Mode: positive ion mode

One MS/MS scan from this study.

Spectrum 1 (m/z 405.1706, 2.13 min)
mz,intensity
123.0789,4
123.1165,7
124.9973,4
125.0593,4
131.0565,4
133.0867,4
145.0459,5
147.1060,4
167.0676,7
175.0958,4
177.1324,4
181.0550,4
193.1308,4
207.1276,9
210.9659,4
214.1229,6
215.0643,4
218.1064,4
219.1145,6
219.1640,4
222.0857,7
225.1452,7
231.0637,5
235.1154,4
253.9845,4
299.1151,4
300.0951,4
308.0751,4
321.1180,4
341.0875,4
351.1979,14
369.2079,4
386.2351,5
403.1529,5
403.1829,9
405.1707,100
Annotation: By mass alone: 125.0593 C7H9O2+, 123.1165 C9H15+.
